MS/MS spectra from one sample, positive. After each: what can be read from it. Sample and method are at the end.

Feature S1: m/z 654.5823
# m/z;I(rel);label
79.0544;14;C6H7+
81.0701;100;C6H9+
83.0858;17;C6H11+
91.0542;12;C7H7+
93.0701;39;C7H9+
95.0856;86;C7H11+
97.1013;11;C7H13+
105.0699;27;C8H9+
107.0856;59;C8H11+
109.1013;76;C8H13+
119.0857;26;C9H11+
121.1013;62;C9H13+
123.1169;43;C9H15+
131.0855;8;C10H11+
133.1013;28;C10H13+
135.1169;40;C10H15+
137.1326;18;C10H17+
145.1014;15;C11H13+
147.1170;22;C11H15+
149.1326;32;C11H17+
157.1015;4;
159.1169;18;C12H15+
161.1327;32;C12H17+
163.1483;17;C12H19+
173.1328;13;C13H17+
175.1487;9;C13H19+
177.1637;13;C13H21+
187.1483;8;C14H19+
189.1631;11;C14H21+
191.1791;6;C14H23+
201.1632;13;C15H21+
203.1800;12;C15H23+
215.1795;10;C16H23+
217.1960;7;C16H25+
229.1956;6;C17H25+
447.3486;10;
-> Tentative composition C43H76NO3+. Elutes at 7.6 min.

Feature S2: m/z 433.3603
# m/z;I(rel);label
83.0854;1;
85.1015;1;
89.0597;2;
107.0702;3;
111.1170;1;
119.0854;3;C9H11+
120.0889;1;
121.0285;2;
123.0445;4;
135.0807;1;
136.0838;1;
163.0395;1;
165.0547;6;
177.0545;1;
181.0499;1;
232.1903;1;
263.1541;1;
277.1691;1;C19H21N2+
291.1860;1;
303.9679;1;
347.2481;19;C24H31N2+
348.2567;11;C24H32N2+•
349.2631;1;C24H33N2+
360.9165;1;
361.2643;1;C25H33N2+
362.2730;6;C25H34N2+•
363.2804;1;C25H35N2+
376.2869;5;C26H36N2+•
377.2940;1;C26H37N2+
390.3035;1;
433.3577;100;precursor
-> Tentative composition C30H45N2+. Elutes at 7.4 min.
Chance of each structure for C30H44N2 [M+H]+: 1,2,3-trihexylphenazine, CCCCCCc1cc2nc3ccccc3nc2c(CCCCCC)c1CCCCCC, p=0.04; 2,3,4-trihexyl-1,10-phenanthroline, CCCCCCc1nc2c(ccc3cccnc32)c(CCCCCC)c1CCCCCC, p=0.03; 2,3,4,7,8,9-hexapropyl-1,10-phenanthroline, CCCc1nc2c(ccc3c(CCC)c(CCC)c(CCC)nc32)c(CCC)c1CCC, p=0.03; none of these, p=0.90

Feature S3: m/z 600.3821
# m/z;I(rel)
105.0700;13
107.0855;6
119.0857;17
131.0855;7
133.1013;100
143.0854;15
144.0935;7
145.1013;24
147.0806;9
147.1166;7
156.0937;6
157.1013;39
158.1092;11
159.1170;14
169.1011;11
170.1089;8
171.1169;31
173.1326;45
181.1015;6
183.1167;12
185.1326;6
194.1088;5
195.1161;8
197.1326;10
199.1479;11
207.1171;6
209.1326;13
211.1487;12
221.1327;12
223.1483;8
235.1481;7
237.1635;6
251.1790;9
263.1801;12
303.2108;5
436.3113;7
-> Fragments with one fitting formula: 173.1326 C13H17+, 171.1169 C13H15+, 169.1011 C13H13+, 159.1170 C12H15+, 157.1013 C12H13+, 147.1166 C11H15+, 145.1013 C11H13+, 143.0854 C11H11+, 133.1013 C10H13+, 131.0855 C10H11+, 119.0857 C9H11+, 107.0855 C8H11+, 105.0700 C8H9+. Ranked ion formulas (unconfirmed): C35H55NO5P+, score 0.16. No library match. Elutes at 7.2 min.

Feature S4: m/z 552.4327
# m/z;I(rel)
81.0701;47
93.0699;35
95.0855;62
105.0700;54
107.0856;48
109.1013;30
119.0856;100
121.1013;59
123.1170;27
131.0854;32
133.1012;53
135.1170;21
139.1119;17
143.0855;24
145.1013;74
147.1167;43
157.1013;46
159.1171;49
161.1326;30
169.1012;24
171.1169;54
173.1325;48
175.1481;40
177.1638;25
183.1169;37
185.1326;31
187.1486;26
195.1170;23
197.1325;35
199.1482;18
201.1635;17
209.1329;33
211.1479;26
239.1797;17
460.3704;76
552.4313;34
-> Fragments with one fitting formula: 173.1325 C13H17+, 171.1169 C13H15+, 169.1012 C13H13+, 161.1326 C12H17+, 159.1171 C12H15+, 157.1013 C12H13+, 147.1167 C11H15+, 145.1013 C11H13+, 143.0855 C11H11+, 135.1170 C10H15+, 133.1012 C10H13+, 131.0854 C10H11+, 123.1170 C9H15+, 121.1013 C9H13+, 119.0856 C9H11+, 109.1013 C8H13+, 107.0856 C8H11+, 105.0700 C8H9+, 95.0855 C7H11+, 93.0699 C7H9+, 81.0701 C6H9+. Formula: undetermined. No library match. Elutes at 7.2 min.

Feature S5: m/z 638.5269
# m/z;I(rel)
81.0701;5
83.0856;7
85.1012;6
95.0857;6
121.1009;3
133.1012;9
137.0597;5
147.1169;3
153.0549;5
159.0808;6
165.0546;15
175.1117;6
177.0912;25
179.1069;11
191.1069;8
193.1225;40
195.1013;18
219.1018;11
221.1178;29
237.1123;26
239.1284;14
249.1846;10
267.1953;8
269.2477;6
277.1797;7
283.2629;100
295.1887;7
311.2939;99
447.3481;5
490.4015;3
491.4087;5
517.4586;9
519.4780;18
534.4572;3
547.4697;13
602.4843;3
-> Fragments with one fitting formula: 133.1012 C10H13+, 95.0857 C7H11+, 85.1012 C6H13+, 83.0856 C6H11+, 81.0701 C6H9+. Formula: undetermined. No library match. Elutes at 7.5 min.

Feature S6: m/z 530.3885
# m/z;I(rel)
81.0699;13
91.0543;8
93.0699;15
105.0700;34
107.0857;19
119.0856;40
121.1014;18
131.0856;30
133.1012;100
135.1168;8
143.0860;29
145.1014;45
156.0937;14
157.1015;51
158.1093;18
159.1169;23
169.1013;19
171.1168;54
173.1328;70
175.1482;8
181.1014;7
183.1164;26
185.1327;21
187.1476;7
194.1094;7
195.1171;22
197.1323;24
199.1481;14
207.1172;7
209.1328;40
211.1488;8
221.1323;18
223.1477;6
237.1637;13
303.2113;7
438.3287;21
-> Fragments with one fitting formula: 173.1328 C13H17+, 171.1168 C13H15+, 169.1013 C13H13+, 159.1169 C12H15+, 157.1015 C12H13+, 145.1014 C11H13+, 143.0860 C11H11+, 135.1168 C10H15+, 133.1012 C10H13+, 131.0856 C10H11+, 121.1014 C9H13+, 119.0856 C9H11+, 107.0857 C8H11+, 105.0700 C8H9+, 93.0699 C7H9+, 91.0543 C7H7+, 81.0699 C6H9+. Formula: undetermined. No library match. Elutes at 7.6 min.

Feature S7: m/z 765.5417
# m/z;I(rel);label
81.0702;6;C6H9+
83.0859;4;C6H11+
89.0594;4;
91.8825;3;
95.0855;5;C7H11+
109.1011;4;C8H13+
118.0861;6;C5H12NO2+
155.0102;13;C3H8O5P+
215.9578;4;
271.9821;5;
282.2800;5;C18H36NO+
299.2542;4;
313.2733;57;C19H37O3+
327.2891;5;C20H39O3+
356.3158;6;C21H42NO3+
358.2963;4;
368.2773;4;
381.3159;4;
386.2902;6;C21H40NO5+
417.6579;3;
484.2660;25;C21H43NO9P+
553.4809;17;C34H65O5+
596.5271;6;C36H70NO5+
599.7172;4;
624.5248;36;
722.4963;100;C37H73NO10P+
765.5416;25;precursor
-> Tentative composition C39H78N2O10P+. Elutes at 7.7 min.

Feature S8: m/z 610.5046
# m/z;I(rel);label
85.1011;3;
95.0852;3;
137.0961;3;
139.8167;2;
165.0548;4;
165.0911;100;C10H13O2+
177.0908;11;C11H13O2+
178.0942;2;
181.1220;11;C11H17O2+
182.0542;2;
192.1119;3;
193.0858;3;
195.1019;5;C11H15O3+
196.1041;3;
211.0967;28;C11H15O4+
219.1027;2;
237.1113;8;C13H17O4+
238.1158;3;
281.2946;19;
282.2783;55;C18H36NO+
283.2630;11;C18H35O2+
299.0592;3;
299.3055;13;
309.3270;15;
310.3098;61;C20H40NO+
327.3365;15;
435.3387;2;
509.4071;3;
565.5683;26;
610.4976;4;precursor
-> Tentative composition C36H68NO6+. Elutes at 7.4 min.

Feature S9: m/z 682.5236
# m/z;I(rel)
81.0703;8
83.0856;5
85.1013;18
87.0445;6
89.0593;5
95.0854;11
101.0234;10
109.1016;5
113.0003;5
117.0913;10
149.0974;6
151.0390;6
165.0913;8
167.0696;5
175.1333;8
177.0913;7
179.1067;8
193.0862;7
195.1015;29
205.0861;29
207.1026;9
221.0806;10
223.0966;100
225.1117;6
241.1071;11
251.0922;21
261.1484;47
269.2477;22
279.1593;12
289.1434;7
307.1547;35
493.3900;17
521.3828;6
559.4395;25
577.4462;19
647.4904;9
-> Ranked ion formulas (unconfirmed): C39H72NO8+, score 0.54. Assuming C39H72NO8+: fragments: 647.4904 C39H67O7+, 577.4462 C35H61O6+, 521.3828 C31H53O6+, 493.3900 C30H53O5+, 307.1547 C17H23O5+, 289.1434 C17H21O4+, 279.1593 C16H23O4+, 269.2477 C17H33O2+, 261.1484 C16H21O3+, 251.0922 C13H15O5+, 241.1071 C12H17O5+, 225.1117 C12H17O4+, 223.0966 C12H15O4+, 221.0806 C12H13O4+, 207.1026 C12H15O3+, 205.0861 C12H13O3+, 195.1015 C11H15O3+, 193.0862 C11H13O3+, 179.1067 C11H15O2+, 177.0913 C11H13O2+, 175.1333 C9H19O3+, 167.0696 C9H11O3+, 165.0913 C10H13O2+, 151.0390 C8H7O3+, 117.0913 C6H13O2+, 109.1016 C8H13+, 101.0234 C4H5O3+, 95.0854 C7H11+, 87.0445 C4H7O2+, 85.1013 C6H13+, 83.0856 C6H11+, 81.0703 C6H9+. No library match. Elutes at 7.3 min.

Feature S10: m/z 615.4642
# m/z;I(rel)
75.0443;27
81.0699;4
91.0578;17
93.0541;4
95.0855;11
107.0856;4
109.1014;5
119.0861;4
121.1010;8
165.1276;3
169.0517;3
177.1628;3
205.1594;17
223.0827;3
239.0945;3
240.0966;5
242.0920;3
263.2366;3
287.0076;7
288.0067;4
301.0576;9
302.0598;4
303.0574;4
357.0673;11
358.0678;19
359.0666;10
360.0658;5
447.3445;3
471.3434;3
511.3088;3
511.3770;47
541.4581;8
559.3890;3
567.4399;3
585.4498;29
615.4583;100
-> Fragments with one fitting formula: 121.1010 C9H13+, 119.0861 C9H11+, 109.1014 C8H13+, 107.0856 C8H11+, 95.0855 C7H11+, 93.0541 C3H9O3+, 81.0699 C6H9+, 75.0443 C3H7O2+. Formula: undetermined. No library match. Elutes at 7.5 min.

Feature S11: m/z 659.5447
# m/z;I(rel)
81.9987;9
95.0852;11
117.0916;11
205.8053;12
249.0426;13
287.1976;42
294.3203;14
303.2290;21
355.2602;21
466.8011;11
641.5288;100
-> Fragments with one fitting formula: 117.0916 C6H13O2+, 95.0852 C7H11+. Formula: undetermined. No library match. Elutes at 7.6 min.

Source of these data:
Sample origin: Amycolatopsis
Instrument: Q-Exactive
Preparation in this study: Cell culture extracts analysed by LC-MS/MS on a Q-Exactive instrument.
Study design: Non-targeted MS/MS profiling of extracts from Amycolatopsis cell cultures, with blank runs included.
Method: Q-Exactive LC-MS/MS
Material: cell culture extract
Project: Amycolatopsis Extracts
